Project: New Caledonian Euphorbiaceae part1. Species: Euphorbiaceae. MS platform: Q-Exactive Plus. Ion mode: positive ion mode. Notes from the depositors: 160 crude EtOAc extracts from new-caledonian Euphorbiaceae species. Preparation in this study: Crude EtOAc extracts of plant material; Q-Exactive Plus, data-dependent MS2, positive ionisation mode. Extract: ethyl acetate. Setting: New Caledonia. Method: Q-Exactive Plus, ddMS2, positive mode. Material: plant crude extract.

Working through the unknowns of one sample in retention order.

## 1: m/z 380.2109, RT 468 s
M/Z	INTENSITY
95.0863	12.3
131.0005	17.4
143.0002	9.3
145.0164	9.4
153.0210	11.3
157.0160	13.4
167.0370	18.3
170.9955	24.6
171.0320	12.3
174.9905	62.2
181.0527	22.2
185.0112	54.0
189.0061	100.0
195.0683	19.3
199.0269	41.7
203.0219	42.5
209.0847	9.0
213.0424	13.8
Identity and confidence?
Likely metal adduct ion.

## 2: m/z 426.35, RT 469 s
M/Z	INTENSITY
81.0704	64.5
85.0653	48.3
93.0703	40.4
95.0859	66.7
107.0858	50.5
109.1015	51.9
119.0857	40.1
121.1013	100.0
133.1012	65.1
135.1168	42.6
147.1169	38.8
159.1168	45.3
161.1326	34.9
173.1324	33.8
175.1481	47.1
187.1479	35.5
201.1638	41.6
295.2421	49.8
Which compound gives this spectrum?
By mass alone: 173.1324 C13H17+, 161.1326 C12H17+, 159.1168 C12H15+, 147.1169 C11H15+, 135.1168 C10H15+, 133.1012 C10H13+, 119.0857 C9H11+, 109.1015 C8H13+, 107.0858 C8H11+, 95.0859 C7H11+, 93.0703 C7H9+, 85.0653 C5H9O+, 81.0704 C6H9+.

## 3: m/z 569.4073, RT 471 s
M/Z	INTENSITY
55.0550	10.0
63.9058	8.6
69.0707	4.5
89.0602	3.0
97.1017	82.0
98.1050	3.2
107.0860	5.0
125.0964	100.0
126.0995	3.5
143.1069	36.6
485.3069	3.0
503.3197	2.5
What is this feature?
By mass alone: 143.1069 C8H15O2+, 125.0964 C8H13O+, 107.0860 C8H11+, 97.1017 C7H13+.

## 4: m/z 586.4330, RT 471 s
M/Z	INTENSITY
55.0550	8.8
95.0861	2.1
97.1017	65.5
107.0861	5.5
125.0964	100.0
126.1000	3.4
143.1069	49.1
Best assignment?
Ion formula probably C40H57O3+. What was isolated is the M+1 isotope of that ion.

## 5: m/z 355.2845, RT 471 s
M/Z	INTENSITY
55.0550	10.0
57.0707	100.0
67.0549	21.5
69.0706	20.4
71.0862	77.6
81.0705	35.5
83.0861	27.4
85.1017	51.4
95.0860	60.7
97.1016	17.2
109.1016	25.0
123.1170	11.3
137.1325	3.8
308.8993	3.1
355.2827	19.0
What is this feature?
By mass alone: 123.1170 C9H15+, 109.1016 C8H13+, 97.1016 C7H13+, 95.0860 C7H11+, 85.1017 C6H13+, 83.0861 C6H11+, 81.0705 C6H9+.

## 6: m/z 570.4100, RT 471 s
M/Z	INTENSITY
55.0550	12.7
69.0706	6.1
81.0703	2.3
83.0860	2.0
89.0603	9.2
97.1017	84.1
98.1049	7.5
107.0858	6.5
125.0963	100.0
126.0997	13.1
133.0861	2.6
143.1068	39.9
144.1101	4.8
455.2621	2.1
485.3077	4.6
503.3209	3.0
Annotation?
By mass alone: 143.1068 C8H15O2+, 125.0963 C8H13O+, 107.0858 C8H11+, 97.1017 C7H13+, 89.0603 C4H9O2+.

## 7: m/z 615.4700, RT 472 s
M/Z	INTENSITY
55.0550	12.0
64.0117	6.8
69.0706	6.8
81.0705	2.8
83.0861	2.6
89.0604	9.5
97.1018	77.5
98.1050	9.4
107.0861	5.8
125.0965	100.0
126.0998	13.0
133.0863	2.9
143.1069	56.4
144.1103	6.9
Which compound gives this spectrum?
By mass alone: 143.1069 C8H15O2+, 125.0965 C8H13O+, 107.0861 C8H11+, 97.1018 C7H13+.

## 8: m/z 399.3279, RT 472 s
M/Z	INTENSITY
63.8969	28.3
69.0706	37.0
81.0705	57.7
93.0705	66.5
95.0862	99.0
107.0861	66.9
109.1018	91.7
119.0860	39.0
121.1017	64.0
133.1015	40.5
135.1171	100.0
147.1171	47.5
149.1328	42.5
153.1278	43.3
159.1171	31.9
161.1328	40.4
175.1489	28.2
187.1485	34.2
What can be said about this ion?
By mass alone: 161.1328 C12H17+, 159.1171 C12H15+, 153.1278 C10H17O+, 149.1328 C11H17+, 147.1171 C11H15+, 135.1171 C10H15+, 133.1015 C10H13+, 119.0860 C9H11+, 109.1018 C8H13+, 107.0861 C8H11+, 95.0862 C7H11+, 93.0705 C7H9+, 81.0705 C6H9+.

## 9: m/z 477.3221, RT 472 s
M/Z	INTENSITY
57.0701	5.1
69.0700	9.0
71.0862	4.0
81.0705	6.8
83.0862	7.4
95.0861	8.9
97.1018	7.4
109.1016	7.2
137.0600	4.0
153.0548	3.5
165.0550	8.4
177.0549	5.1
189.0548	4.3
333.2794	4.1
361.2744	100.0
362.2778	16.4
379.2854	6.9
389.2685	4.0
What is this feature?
By mass alone: 109.1016 C8H13+, 97.1018 C7H13+, 95.0861 C7H11+, 81.0705 C6H9+, 69.0700 C5H9+, 57.0701 C4H9+.

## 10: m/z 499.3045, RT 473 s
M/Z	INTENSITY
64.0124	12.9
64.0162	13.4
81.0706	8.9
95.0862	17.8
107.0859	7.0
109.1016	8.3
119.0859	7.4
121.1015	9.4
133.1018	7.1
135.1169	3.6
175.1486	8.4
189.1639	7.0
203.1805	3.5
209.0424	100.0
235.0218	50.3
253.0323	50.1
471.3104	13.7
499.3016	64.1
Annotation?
By mass alone: 133.1018 C10H13+, 119.0859 C9H11+, 109.1016 C8H13+, 107.0859 C8H11+, 95.0862 C7H11+.

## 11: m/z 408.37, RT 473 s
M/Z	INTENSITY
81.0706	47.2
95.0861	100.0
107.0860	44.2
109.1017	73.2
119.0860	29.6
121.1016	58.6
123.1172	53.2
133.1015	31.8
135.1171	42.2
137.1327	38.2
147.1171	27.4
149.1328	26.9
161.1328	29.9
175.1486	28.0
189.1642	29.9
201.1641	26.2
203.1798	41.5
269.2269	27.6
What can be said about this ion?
Ion formula probably C30H47+. What was isolated is the M+1 isotope of that ion.

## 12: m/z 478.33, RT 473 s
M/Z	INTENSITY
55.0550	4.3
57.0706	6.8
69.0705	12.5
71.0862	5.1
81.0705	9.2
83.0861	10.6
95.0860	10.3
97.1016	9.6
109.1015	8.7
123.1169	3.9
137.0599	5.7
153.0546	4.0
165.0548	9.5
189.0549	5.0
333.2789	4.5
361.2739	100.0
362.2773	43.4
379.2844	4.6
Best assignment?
By mass alone: 109.1015 C8H13+, 97.1016 C7H13+, 95.0860 C7H11+, 83.0861 C6H11+, 81.0705 C6H9+, 71.0862 C5H11+, 69.0705 C5H9+.

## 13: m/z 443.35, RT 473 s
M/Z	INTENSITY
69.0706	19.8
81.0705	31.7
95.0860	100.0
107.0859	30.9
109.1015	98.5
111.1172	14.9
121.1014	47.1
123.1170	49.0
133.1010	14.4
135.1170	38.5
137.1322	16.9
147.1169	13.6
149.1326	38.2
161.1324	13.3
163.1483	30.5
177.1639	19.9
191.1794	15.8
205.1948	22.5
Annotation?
By mass alone: 163.1483 C12H19+, 161.1324 C12H17+, 149.1326 C11H17+, 147.1169 C11H15+, 137.1322 C10H17+, 135.1170 C10H15+, 133.1010 C10H13+, 123.1170 C9H15+, 111.1172 C8H15+, 109.1015 C8H13+, 107.0859 C8H11+, 95.0860 C7H11+.

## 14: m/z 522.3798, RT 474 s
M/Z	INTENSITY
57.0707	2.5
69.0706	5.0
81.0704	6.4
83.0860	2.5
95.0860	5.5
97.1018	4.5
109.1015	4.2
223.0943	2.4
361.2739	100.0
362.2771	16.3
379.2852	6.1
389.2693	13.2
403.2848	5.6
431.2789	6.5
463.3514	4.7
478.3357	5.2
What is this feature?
By mass alone: 95.0860 C7H11+, 81.0704 C6H9+.

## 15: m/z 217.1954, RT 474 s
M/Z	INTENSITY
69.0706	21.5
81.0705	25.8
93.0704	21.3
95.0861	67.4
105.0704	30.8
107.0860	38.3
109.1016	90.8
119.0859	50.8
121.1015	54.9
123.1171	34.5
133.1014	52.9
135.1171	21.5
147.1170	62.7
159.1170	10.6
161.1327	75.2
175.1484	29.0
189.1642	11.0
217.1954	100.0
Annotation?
The ion at 109.1016 would be the monomer if this is a proton-bound dimer. By mass alone: 161.1327 C12H17+, 159.1170 C12H15+, 147.1170 C11H15+, 135.1171 C10H15+, 133.1014 C10H13+, 123.1171 C9H15+, 119.0859 C9H11+, 109.1016 C8H13+, 107.0860 C8H11+, 105.0704 C8H9+, 95.0861 C7H11+, 93.0704 C7H9+, 81.0705 C6H9+.

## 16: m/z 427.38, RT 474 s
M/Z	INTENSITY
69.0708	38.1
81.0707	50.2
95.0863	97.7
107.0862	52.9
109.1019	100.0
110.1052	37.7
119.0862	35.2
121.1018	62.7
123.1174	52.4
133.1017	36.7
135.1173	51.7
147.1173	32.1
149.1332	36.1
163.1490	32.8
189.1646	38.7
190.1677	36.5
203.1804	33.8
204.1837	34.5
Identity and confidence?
By mass alone: 149.1332 C11H17+, 147.1173 C11H15+, 135.1173 C10H15+, 133.1017 C10H13+, 123.1174 C9H15+, 119.0862 C9H11+, 109.1019 C8H13+.

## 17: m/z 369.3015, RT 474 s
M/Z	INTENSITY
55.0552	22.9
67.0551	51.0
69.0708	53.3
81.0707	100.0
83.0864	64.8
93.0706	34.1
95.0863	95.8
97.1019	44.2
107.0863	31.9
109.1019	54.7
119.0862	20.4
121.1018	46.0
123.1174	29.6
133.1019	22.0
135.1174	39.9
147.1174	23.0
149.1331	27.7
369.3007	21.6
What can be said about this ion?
By mass alone: 149.1331 C11H17+, 147.1174 C11H15+, 135.1174 C10H15+, 133.1019 C10H13+, 123.1174 C9H15+, 119.0862 C9H11+, 109.1019 C8H13+.

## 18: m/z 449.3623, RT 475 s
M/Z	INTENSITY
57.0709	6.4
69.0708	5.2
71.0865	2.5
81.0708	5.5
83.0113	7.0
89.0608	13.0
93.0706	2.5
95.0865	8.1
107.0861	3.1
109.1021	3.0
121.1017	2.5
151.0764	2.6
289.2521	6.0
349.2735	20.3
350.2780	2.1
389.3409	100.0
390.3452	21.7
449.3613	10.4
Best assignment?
Unknown.

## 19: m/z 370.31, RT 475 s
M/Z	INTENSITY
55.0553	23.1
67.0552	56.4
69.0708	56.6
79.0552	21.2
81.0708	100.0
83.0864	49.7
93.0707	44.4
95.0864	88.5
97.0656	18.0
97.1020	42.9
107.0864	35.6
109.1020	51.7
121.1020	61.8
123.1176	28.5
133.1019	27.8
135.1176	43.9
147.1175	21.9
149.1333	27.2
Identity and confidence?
By mass alone: 147.1175 C11H15+, 135.1176 C10H15+, 133.1019 C10H13+.

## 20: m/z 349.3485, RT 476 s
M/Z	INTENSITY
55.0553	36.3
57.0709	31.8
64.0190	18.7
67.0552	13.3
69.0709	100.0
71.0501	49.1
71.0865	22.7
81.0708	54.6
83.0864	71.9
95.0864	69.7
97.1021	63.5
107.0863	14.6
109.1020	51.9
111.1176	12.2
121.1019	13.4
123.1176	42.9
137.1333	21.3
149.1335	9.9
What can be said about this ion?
No annotation.

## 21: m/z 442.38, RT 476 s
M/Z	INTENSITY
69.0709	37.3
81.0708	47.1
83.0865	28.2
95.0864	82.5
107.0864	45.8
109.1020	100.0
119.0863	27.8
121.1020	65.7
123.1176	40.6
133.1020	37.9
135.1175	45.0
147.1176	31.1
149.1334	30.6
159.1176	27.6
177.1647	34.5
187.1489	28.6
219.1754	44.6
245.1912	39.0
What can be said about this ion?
By mass alone: 135.1175 C10H15+.

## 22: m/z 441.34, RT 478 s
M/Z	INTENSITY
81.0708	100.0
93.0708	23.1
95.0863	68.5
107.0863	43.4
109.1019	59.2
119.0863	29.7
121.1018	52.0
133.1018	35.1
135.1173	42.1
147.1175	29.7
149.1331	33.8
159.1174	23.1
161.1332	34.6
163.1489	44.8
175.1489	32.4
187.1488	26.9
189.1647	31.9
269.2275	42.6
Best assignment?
By mass alone: 163.1489 C12H19+, 161.1332 C12H17+, 159.1174 C12H15+, 149.1331 C11H17+, 147.1175 C11H15+, 135.1173 C10H15+, 133.1018 C10H13+.

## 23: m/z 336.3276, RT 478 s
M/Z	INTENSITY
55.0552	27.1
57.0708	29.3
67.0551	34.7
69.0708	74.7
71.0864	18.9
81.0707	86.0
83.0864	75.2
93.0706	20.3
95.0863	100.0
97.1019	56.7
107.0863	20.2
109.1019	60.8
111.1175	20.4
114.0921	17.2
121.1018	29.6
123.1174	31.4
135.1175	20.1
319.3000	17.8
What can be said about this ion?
By mass alone: 135.1175 C10H15+, 123.1174 C9H15+, 111.1175 C8H15+, 109.1019 C8H13+.

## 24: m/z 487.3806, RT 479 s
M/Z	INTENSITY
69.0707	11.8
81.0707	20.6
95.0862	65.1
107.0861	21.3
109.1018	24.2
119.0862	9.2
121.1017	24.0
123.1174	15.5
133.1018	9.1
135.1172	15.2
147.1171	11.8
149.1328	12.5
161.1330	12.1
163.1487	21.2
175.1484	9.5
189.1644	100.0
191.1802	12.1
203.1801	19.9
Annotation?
By mass alone: 163.1487 C12H19+, 161.1330 C12H17+, 149.1328 C11H17+, 147.1171 C11H15+, 135.1172 C10H15+, 133.1018 C10H13+, 123.1174 C9H15+, 119.0862 C9H11+, 109.1018 C8H13+, 107.0861 C8H11+.

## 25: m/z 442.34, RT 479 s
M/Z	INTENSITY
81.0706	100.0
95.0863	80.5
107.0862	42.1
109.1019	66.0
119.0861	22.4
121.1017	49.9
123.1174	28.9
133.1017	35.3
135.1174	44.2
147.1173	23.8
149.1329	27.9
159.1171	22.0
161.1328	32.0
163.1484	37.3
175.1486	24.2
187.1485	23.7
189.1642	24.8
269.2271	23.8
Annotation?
By mass alone: 163.1484 C12H19+, 161.1328 C12H17+, 159.1171 C12H15+, 149.1329 C11H17+, 147.1173 C11H15+, 135.1174 C10H15+, 133.1017 C10H13+, 123.1174 C9H15+, 119.0861 C9H11+, 109.1019 C8H13+, 107.0862 C8H11+.
